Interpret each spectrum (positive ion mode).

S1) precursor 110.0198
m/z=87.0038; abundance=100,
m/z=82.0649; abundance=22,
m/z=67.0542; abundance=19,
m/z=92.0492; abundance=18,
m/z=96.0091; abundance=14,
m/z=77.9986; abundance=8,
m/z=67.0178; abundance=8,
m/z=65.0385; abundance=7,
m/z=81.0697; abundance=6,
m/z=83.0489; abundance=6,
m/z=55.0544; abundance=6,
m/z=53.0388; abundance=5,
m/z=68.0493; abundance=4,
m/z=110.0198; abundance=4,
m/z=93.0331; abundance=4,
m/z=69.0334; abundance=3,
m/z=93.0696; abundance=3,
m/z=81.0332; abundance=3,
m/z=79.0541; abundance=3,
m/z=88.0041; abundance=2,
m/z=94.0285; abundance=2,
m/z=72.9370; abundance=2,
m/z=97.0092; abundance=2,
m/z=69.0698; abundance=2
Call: Low-mass fragments fit 65.0385 C5H5+. Eluted at 206 s.

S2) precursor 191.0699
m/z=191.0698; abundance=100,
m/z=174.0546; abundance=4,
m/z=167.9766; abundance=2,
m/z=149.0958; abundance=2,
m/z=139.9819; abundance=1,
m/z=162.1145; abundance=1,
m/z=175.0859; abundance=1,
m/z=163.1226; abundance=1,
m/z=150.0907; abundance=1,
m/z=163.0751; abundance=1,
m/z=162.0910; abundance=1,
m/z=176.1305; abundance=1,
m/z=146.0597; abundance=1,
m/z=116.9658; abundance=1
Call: Tentative composition C11H11O3+. A better scan would help confirm this. Eluted at 207 s.

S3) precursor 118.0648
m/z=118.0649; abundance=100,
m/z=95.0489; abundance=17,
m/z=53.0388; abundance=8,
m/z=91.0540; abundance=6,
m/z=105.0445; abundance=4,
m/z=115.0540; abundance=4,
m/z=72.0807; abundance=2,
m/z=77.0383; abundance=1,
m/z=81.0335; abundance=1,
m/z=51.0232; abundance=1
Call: Tentative composition C8H8N+. Eluted at 211 s.

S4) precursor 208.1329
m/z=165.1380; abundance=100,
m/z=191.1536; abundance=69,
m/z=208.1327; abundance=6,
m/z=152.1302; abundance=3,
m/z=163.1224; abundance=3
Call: Tentative composition C12H18NO2+. Some main peaks are unassigned, so the spectrum may be mixed. Eluted at 212 s.

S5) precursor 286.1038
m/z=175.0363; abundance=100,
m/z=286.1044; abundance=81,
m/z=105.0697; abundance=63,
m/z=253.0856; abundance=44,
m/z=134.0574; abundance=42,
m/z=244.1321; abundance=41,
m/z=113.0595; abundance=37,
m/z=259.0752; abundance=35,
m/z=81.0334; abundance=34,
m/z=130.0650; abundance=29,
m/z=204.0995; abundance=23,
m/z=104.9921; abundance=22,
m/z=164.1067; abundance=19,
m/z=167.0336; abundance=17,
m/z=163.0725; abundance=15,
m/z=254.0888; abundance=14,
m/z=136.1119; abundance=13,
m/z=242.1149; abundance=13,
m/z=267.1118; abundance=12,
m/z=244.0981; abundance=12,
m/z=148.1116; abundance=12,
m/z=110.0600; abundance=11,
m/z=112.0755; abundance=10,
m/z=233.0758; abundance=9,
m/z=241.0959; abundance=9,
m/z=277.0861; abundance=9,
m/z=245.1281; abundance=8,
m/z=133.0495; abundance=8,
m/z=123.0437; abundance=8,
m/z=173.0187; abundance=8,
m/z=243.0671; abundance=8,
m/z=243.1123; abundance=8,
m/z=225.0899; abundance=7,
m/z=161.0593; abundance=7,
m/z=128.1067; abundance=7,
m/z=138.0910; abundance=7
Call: Tentative composition C14H17NNaO4+. Another ion of the same compound would help confirm this. Eluted at 216 s.
Peak assignments: 81.0334: C5H5O+ | 105.0697: C8H9+ | 110.0600: C6H8NO+ | 112.0755: C6H10NO+ | 113.0595: C6H9O2+ | 123.0437: C7H7O2+ | 128.1067: C7H14NO+ | 130.0650: C9H8N+ | 133.0495: C5H9O4+ | 134.0574: C6H9NNaO+ | 136.1119: C9H14N+ | 138.0910: C8H12NO+ | 148.1116: C10H14N+ | 161.0593: C10H9O2+ | 163.0725: C8H12NaO2+ | 164.1067: C10H14NO+ | 167.0336: C8H7O4+ | 175.0363: C8H8NaO3+ | 204.0995: C10H15NNaO2+ (loss of C4H2O2) | 242.1149: C13H17NNaO2+ (loss of CO2) | 286.1044: C14H17NNaO4+ (precursor)

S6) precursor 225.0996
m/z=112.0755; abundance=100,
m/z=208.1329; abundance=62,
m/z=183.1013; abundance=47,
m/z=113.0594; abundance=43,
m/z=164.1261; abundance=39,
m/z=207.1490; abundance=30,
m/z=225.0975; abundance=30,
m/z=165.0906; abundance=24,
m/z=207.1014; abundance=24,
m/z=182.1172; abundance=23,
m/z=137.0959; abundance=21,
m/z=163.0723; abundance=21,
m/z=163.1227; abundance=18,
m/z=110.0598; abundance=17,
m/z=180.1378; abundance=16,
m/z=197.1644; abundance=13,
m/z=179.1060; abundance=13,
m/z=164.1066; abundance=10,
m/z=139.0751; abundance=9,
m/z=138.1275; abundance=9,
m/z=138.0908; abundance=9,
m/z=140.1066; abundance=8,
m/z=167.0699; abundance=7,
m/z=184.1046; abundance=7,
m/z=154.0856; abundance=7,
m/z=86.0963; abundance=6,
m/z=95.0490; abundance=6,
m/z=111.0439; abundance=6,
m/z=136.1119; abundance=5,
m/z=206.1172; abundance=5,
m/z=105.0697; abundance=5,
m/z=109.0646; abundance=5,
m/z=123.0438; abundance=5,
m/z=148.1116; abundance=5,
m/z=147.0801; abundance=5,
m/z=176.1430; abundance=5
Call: Composition C12H14N2NaO+; not identified further. Another ion of the same compound would help confirm this. Eluted at 219 s.

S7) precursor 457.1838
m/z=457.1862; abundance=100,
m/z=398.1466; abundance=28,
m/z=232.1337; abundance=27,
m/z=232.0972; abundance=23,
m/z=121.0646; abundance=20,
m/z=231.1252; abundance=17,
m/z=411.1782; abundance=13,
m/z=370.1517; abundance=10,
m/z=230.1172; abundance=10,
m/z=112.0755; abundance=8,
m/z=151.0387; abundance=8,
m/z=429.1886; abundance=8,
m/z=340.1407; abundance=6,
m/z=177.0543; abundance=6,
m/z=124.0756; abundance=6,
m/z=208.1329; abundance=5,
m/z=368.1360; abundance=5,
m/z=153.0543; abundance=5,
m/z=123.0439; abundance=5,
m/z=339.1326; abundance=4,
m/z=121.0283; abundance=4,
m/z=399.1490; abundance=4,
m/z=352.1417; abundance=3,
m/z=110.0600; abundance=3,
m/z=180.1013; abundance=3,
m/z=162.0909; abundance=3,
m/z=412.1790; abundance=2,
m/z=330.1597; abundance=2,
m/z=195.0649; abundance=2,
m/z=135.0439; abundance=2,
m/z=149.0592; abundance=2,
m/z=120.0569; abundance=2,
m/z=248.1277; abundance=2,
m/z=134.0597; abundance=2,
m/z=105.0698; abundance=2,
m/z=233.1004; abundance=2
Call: Precursor loses CO to 429.1886, CH2O2 to 411.1782. Low-mass fragments fit 153.0543 C8H9O3+, 124.0756 C7H10NO+, 123.0439 C7H7O2+, 121.0646 C8H9O+, 112.0755 C6H10NO+, 110.0600 C6H8NO+, 105.0698 C8H9+. Candidate ion formulas, none certain: C20H30ClN4O6+ (100% of fragment height). Eluted at 220 s.

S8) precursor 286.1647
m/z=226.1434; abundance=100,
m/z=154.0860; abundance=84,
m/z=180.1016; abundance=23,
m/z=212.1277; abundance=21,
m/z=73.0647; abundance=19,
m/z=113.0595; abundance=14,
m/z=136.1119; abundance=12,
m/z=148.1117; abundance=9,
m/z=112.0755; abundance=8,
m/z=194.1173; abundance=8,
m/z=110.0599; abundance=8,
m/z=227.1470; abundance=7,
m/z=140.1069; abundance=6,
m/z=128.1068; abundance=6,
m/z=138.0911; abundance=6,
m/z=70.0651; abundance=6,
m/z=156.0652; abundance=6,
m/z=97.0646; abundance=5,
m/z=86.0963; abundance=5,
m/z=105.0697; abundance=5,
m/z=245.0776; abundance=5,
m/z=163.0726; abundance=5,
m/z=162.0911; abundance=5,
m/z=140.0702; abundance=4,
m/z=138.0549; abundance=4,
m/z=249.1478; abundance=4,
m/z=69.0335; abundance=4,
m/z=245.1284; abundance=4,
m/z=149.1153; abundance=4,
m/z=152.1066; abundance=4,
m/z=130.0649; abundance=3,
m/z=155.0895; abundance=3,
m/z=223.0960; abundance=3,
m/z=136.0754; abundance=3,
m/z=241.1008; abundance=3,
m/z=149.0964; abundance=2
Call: Ion C14H24NO5+, likely [M+H]+ of C14H23NO5; structure open. Eluted at 220 s.
Peak assignments: 70.0651: C4H8N+ | 73.0647: C4H9O+ | 86.0963: C5H12N+ | 97.0646: C6H9O+ | 105.0697: C8H9+ | 110.0599: C6H8NO+ | 112.0755: C6H10NO+ | 113.0595: C6H9O2+ | 128.1068: C7H14NO+ | 136.1119: C9H14N+ | 138.0549: C7H8NO2+ | 138.0911: C8H12NO+ | 140.0702: C7H10NO2+ | 140.1069: C8H14NO+ | 148.1117: C10H14N+ | 154.0860: C8H12NO2+ | 156.0652: C7H10NO3+ | 180.1016: C10H14NO2+ | 194.1173: C11H16NO2+ (loss of C3H8O3) | 212.1277: C11H18NO3+ (loss of C3H6O2) | 226.1434: C12H20NO3+ (loss of C2H4O2)

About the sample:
Organism: Alternaria
MS platform: Q Exactive
Sample: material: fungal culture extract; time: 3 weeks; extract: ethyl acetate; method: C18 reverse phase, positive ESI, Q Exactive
Title: Chemical and Genetic Fungal Diversity
